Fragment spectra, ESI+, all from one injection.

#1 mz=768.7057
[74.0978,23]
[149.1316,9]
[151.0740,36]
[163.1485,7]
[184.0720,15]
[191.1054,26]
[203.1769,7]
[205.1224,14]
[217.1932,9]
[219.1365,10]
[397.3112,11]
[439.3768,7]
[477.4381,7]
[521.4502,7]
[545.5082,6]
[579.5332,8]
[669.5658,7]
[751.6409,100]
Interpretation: Fragments with one fitting formula: 163.1485 C12H19+. RT = 9.4 min

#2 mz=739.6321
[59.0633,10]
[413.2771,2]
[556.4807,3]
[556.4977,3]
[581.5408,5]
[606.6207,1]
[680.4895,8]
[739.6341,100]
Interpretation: Ion formula C47H83N2O4+; adduct and structure open. Another ion of the same compound would help confirm this. RT = 8.5 min

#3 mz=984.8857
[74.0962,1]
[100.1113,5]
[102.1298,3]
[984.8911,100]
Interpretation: Best ion formula, uncertain: C63H118NO6+. This scan alone may not settle the call. RT = 10.6 min

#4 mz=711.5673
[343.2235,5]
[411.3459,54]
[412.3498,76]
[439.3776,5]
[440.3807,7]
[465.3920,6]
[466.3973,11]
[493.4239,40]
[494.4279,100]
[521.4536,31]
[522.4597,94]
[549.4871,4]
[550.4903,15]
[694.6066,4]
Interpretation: Ion formula C47H76NaO3+; adduct and structure open. Another ion of the same compound would help confirm this. Much of the strong signal is not assigned to this ion. RT = 9.1 min

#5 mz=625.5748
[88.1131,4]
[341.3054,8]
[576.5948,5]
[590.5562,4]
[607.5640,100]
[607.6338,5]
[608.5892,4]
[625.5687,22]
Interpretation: Best ion formula, uncertain: C39H77O5+. RT = 8.9 min.
Peak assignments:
- 607.5640 C39H75O4+ (H2O lost)
- 341.3054 C21H41O3+

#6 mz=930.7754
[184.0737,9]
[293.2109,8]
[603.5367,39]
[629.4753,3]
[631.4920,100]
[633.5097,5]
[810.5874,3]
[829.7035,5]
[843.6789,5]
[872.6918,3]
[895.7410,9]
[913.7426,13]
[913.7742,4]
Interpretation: Best ion formula, uncertain: C57H104NO8+. RT = 9.0 min.
Peak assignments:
- 895.7410 C57H99O7+ (H2O + NH3 lost)
- 829.7035 C56H93O4+
- 633.5097 C39H69O6+
- 631.4920 C39H67O6+
- 603.5367 C39H71O4+
- 293.2109 C18H29O3+

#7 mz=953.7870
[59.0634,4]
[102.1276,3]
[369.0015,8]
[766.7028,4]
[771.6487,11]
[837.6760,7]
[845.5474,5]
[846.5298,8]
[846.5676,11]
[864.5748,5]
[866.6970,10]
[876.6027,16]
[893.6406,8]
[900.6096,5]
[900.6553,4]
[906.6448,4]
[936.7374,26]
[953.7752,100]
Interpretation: Ion formula C59H105N2O7+; adduct and structure open. Another ion of the same compound would help confirm this. RT = 9.8 min

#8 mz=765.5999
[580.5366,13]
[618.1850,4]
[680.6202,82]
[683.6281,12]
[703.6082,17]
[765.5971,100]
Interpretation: Best ion formula, uncertain: C47H82NaO6+. Another ion of the same compound would help confirm this. RT = 9.2 min

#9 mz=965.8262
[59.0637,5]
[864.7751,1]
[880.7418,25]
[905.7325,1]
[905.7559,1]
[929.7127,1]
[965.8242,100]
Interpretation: Best ion formula, uncertain: C61H109N2O6+. Another ion of the same compound would help confirm this. RT = 10.3 min.
Peak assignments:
- 965.8242 C61H109N2O6+ precursor
- 905.7559 C59H101O6+ (C2H8N2 lost)
- 880.7418 C56H98NO6+ (C5H11N lost)
- 864.7751 C57H102NO4+

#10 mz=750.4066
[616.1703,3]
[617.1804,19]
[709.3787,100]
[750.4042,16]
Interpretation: Ranked ion formulas (unconfirmed): C39H60NO13+ (64% of fragment height). RT = 9.0 min

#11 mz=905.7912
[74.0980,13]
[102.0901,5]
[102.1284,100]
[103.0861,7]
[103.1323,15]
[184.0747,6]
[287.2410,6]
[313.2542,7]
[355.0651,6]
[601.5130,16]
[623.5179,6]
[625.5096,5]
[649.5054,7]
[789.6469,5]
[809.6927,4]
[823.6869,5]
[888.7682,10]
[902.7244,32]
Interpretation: Fragments with one fitting formula: 103.0861 C4H11N2O+, 102.1284 C6H16N+. RT = 10.1 min

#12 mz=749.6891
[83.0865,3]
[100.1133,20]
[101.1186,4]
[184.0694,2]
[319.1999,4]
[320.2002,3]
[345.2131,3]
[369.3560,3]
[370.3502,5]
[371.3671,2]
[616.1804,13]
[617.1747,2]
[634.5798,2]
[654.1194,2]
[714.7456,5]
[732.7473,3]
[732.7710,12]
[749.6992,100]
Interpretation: Fragments with one fitting formula: 100.1133 C6H14N+, 83.0865 C6H11+. RT = 10.7 min

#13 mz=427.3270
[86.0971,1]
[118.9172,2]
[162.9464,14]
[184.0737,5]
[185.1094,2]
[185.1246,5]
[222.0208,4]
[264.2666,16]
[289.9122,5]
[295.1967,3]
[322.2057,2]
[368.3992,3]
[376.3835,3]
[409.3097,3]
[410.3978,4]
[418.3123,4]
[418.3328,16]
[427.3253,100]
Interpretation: Fragments with one fitting formula: 86.0971 C5H12N+. RT = 8.5 min

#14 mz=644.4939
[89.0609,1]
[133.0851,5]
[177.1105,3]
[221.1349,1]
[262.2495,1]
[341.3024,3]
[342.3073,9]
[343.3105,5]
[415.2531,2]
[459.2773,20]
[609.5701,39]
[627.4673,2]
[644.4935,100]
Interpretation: Ion formula C32H70NO11+; adduct and structure open. This scan alone may not settle the call. RT = 8.8 min

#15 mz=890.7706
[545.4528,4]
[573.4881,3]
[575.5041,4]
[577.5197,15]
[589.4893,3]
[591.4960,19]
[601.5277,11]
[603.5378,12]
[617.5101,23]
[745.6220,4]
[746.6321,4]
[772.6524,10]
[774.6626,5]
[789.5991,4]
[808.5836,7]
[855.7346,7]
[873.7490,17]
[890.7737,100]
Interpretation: Precursor loses NH3 to 873.7490, H2O + NH3 to 855.7346. RT = 9.7 min

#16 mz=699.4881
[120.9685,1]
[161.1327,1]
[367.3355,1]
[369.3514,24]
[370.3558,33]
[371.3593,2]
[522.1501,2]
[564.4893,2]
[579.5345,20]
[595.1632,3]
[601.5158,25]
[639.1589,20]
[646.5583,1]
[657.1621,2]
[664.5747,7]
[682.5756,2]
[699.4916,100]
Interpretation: Likely the lipid PA 34:0 (C37H73O8P, [M+Na]+). RT = 8.7 min.
Peak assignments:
- 699.4916 C37H73NaO8P+ precursor
- 601.5158 C37H70NaO4+ (H3PO4 lost)
- 579.5345 C35H72NaO4+

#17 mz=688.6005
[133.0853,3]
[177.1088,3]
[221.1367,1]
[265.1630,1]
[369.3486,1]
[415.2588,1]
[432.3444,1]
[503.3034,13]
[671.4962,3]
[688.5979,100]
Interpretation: Ion formula C42H83KNO3+; adduct and structure open. Another ion of the same compound would help confirm this. RT = 8.9 min

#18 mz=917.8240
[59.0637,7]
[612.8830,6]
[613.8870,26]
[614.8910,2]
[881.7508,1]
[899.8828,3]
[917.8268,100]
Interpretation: Best ion formula, uncertain: C57H109N2O6+. Another ion of the same compound would help confirm this. RT = 10.6 min

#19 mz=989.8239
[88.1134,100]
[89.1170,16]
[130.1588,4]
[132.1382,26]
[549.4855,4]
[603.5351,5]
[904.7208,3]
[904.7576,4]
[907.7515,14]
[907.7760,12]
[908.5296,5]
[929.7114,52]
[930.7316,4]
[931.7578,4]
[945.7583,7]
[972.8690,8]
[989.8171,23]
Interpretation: Ion formula C63H109N2O6+; adduct and structure open. Another ion of the same compound would help confirm this. RT = 10.3 min

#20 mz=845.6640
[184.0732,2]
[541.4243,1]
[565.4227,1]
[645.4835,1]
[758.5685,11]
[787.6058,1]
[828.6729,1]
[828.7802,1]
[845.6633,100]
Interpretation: Ion formula C53H90NaO6+; adduct and structure open. Another ion of the same compound would help confirm this. RT = 9.6 min

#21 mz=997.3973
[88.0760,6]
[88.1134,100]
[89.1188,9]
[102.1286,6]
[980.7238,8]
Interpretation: Fragments with one fitting formula: 102.1286 C6H16N+, 88.0760 C4H10NO+. RT = 10.5 min

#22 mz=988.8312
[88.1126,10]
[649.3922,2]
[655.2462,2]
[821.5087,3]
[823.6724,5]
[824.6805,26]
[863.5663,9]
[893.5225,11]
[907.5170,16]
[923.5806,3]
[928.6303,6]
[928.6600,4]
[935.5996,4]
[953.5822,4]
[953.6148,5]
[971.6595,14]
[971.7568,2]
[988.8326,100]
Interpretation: Best ion formula, uncertain: C64H110NO6+. RT = 9.8 min

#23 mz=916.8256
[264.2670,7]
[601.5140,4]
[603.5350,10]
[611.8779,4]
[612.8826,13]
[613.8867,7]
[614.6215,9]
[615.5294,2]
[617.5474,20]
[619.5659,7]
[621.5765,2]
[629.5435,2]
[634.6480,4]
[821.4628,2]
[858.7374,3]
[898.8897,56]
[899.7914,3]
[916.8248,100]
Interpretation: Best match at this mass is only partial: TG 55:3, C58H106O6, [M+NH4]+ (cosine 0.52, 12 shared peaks). RT = 10.8 min

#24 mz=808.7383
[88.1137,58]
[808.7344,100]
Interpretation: Ion formula C50H98NO6+; adduct and structure open. This scan alone may not settle the call. RT = 9.4 min

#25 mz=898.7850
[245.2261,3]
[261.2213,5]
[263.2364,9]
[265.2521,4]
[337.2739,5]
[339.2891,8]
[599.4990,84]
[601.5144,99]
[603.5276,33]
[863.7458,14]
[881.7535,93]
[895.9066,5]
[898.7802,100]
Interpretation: Ion formula C57H104NO6+; adduct and structure open. RT = 10.2 min

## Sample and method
Sample origin: Homo sapiens
This injection: material: postmortem serum; clinical group: Sudden Infant Death Syndrome; method: positive mode
Project: Metabolomics Workbench ST000673 - GNPS - Lipidomics in (SIDS) Sudden Infant Death Syndrome
